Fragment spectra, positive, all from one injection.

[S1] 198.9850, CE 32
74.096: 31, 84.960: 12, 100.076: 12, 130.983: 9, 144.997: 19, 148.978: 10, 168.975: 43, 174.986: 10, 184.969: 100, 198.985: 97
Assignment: Reads as inorganic or metal-containing ion. (p = 0.80) The spectrum may be mixed. RT = 2.5 min

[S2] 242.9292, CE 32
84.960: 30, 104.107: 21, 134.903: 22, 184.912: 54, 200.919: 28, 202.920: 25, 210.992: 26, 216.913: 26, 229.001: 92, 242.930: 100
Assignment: Reads as inorganic or metal-containing ion. (p = 0.80) The spectrum may be mixed. RT = 2.5 min

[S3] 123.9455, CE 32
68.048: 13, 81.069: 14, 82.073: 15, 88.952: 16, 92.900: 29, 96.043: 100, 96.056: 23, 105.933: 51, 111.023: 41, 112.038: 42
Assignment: Likely iron adduct ion: FeH4O4+. A better scan would help confirm this. (p = 0.94) The spectrum may be mixed. RT = 2.5 min

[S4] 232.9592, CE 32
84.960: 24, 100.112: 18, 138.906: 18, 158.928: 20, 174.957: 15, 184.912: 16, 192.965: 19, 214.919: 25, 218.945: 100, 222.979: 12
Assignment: Reads as inorganic or metal-containing ion. (p = 0.80). RT = 2.6 min

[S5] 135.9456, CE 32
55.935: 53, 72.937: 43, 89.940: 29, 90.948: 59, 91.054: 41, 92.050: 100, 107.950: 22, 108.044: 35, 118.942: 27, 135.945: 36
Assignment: Reads as inorganic or metal-containing ion. (p = 0.80) The spectrum may be mixed. RT = 2.6 min

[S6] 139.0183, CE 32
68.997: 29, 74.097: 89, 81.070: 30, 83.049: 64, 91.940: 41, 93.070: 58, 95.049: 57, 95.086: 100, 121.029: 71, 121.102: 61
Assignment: No annotation. The spectrum may be mixed. RT = 2.7 min

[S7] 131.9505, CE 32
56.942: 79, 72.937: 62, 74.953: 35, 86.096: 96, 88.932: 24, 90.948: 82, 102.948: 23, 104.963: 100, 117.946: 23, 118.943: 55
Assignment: Reads as inorganic or metal-containing ion. (p = 0.80) The spectrum may be mixed. RT = 2.8 min

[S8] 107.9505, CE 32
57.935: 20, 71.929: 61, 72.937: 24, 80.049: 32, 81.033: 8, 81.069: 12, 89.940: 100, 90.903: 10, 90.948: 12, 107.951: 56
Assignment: Reads as inorganic or metal-containing ion. (p = 0.80) The spectrum may be mixed. RT = 2.8 min

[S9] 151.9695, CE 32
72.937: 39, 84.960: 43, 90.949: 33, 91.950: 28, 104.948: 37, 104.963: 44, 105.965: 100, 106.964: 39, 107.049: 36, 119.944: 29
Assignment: Reads as inorganic or metal-containing ion. (p = 0.80) The spectrum may be mixed. RT = 2.8 min

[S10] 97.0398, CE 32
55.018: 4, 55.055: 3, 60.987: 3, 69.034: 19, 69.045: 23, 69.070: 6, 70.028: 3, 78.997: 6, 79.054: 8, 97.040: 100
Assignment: Likely formula C4H4N2O ([M+H]+, ion C4H5N2O+). The spectrum may be mixed. RT = 2.8 min

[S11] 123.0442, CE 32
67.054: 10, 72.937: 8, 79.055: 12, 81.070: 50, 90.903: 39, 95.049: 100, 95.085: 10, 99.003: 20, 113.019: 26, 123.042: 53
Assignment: Likely formula C7H6O2 ([M+H]+, ion C7H7O2+). The spectrum may be mixed. RT = 2.9 min

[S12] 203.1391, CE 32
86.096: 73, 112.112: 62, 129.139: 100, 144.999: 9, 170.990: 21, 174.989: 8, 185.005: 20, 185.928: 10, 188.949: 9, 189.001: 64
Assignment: Tentative composition C9H19N2O3+. (p = 0.61) The spectrum may be mixed. RT = 2.9 min.
Annotated peaks: m/z 86.096 C5H12N+ | m/z 112.112 C7H14N+ | m/z 129.139 C7H17N2+

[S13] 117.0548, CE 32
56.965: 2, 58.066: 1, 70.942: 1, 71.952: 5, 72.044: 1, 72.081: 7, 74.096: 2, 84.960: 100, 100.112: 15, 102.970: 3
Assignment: Tentative composition C5H9O3+. May be an in-source fragment. Some main peaks are unassigned, so the spectrum may be mixed. The spectrum may be mixed. RT = 2.9 min

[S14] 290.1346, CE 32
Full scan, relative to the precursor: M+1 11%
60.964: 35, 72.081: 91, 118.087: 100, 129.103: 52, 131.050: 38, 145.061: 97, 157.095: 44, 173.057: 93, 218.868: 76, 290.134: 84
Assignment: Tentative composition C11H20N3O6+. (p = 0.71). RT = 3.0 min.
Annotated peaks: m/z 72.081 C4H10N+ | m/z 118.087 C5H12NO2+ | m/z 129.103 C6H13N2O+ | m/z 131.050 C9H7O+ | m/z 145.061 C5H9N2O3+ | m/z 173.057 C6H9N2O4+ | m/z 290.134 C11H20N3O6+ precursor
Possible structures for C11H19N3O6 [M+H]+ (probability): Asp-Gly-Val, CC(C)C(NC(=O)CNC(=O)C(N)CC(=O)O)C(=O)O 0.24 | Gly-Asp-Val, CC(C)C(NC(=O)C(CC(=O)O)NC(=O)CN)C(=O)O 0.19 | Gly-Val-Asp, CC(C)C(NC(=O)CN)C(=O)NC(CC(=O)O)C(=O)O 0.03 | not listed 0.54

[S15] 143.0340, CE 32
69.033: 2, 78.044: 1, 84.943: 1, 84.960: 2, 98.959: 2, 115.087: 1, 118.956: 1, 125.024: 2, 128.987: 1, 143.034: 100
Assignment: Likely formula C6H6O4 ([M+H]+, ion C6H7O4+). The spectrum may be mixed. RT = 3.1 min

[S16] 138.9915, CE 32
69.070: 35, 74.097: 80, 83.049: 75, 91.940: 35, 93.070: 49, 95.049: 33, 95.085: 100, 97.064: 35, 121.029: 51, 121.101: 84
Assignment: Unknown. The spectrum may be mixed. RT = 3.1 min

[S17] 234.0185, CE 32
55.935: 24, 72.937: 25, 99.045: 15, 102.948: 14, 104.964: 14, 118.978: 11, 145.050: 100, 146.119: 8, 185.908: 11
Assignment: Low-mass fragments fit 145.050 C6H9O4+, 99.045 C5H7O2+. RT = 3.1 min

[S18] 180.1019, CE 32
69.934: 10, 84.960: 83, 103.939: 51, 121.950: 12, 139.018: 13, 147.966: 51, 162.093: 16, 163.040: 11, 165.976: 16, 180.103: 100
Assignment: Composition C10H14NO2+; not identified further. A better scan would help confirm this. Some main peaks are unassigned, so the spectrum may be mixed. The spectrum may be mixed. RT = 3.1 min

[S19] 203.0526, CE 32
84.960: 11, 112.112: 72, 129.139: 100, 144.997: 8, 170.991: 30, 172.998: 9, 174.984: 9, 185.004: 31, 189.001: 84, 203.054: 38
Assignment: Unassigned. The spectrum may be mixed. RT = 3.1 min

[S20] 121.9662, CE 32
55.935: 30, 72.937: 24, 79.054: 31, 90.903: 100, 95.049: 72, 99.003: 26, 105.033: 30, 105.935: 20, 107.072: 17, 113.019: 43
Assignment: No annotation. The spectrum may be mixed. RT = 3.1 min

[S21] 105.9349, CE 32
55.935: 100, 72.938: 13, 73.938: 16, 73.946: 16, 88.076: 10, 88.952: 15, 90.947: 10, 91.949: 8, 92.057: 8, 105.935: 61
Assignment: Reads as inorganic or metal-containing ion. (p = 0.80) The spectrum may be mixed. RT = 3.1 min

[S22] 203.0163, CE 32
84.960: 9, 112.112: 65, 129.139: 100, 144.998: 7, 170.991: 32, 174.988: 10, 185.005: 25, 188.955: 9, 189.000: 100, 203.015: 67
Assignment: Losses from the precursor: CH4O to 170.991. The spectrum may be mixed. RT = 3.1 min

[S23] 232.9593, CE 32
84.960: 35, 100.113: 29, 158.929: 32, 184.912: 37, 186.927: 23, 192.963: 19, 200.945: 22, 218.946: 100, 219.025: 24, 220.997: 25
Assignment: Reads as inorganic or metal-containing ion. (p = 0.65). RT = 3.2 min

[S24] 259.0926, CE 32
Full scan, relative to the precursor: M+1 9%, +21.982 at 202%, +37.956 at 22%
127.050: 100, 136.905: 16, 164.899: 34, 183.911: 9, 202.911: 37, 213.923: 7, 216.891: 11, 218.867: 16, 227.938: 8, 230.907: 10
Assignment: Likely formula C10H14N2O6 ([M+H]+, ion C10H15N2O6+). RT = 3.2 min

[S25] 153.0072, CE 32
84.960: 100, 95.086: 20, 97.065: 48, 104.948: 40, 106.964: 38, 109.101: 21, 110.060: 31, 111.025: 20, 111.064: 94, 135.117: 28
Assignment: Unassigned. The spectrum may be mixed. RT = 3.2 min

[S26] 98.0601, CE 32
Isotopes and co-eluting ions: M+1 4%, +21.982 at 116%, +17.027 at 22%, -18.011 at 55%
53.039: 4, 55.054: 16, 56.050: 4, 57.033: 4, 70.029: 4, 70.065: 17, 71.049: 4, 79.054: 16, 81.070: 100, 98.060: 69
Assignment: Tentative composition C5H8NO+. May be an in-source fragment. Some main peaks are unassigned, so the spectrum may be mixed. RT = 3.2 min

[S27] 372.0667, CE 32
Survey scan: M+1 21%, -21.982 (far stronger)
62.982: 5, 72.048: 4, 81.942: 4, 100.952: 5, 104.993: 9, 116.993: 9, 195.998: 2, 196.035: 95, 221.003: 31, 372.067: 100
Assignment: Losses from the precursor: C6H8O6 to 196.035. RT = 3.2 min

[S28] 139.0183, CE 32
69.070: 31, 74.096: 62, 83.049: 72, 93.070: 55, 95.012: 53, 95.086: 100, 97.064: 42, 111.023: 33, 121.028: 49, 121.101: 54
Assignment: Losses from the precursor: CO to 111.023. The spectrum may be mixed. RT = 3.2 min

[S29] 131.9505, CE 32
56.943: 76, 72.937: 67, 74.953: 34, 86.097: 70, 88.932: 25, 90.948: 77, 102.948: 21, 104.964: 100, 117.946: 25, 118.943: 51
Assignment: Reads as inorganic or metal-containing ion. (p = 0.80) The spectrum may be mixed. RT = 3.3 min

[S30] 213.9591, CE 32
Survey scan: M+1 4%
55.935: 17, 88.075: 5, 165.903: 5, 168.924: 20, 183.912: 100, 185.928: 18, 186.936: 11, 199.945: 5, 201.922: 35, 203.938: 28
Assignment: Reads as inorganic or metal-containing ion. (p = 0.80). RT = 3.3 min

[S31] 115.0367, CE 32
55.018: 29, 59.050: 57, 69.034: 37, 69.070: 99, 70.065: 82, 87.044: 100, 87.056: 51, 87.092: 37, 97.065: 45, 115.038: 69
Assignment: Low-mass fragments fit 59.050 C3H7O+. The spectrum may be mixed. RT = 3.3 min

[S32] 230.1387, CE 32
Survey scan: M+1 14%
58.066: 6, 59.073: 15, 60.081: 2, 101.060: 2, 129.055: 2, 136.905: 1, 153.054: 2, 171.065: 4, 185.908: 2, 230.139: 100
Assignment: Composition C11H20NO4+; not identified further. A better scan would help confirm this. (p = 0.98). RT = 3.3 min.
Annotated peaks: m/z 58.066 C3H8N+ | m/z 60.081 C3H10N+ | m/z 101.060 C5H9O2+ | m/z 129.055 C6H9O3+ | m/z 153.054 C8H9O3+ | m/z 171.065 C8H11O4+ | m/z 230.139 C11H20NO4+ precursor

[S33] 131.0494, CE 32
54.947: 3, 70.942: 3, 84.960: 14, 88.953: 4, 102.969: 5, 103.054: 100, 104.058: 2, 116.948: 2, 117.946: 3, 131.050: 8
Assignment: Composition C9H7O+; not identified further. A better scan would help confirm this. (p = 0.97) The spectrum may be mixed. RT = 3.4 min.
Annotated peaks: m/z 103.054 C8H7+ | m/z 131.050 C9H7O+ precursor

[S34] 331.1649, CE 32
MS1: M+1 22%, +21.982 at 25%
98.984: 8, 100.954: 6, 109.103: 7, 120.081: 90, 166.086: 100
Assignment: Tentative composition C18H23N2O4+. (p = 0.76). RT = 3.4 min.
Annotated peaks: m/z 120.081 C8H10N+ | m/z 166.086 C9H12NO2+

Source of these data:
Sample origin: Homo sapiens
Mass spectrometer: Thermo Q Exactive HF-X Orbitrap
Preparation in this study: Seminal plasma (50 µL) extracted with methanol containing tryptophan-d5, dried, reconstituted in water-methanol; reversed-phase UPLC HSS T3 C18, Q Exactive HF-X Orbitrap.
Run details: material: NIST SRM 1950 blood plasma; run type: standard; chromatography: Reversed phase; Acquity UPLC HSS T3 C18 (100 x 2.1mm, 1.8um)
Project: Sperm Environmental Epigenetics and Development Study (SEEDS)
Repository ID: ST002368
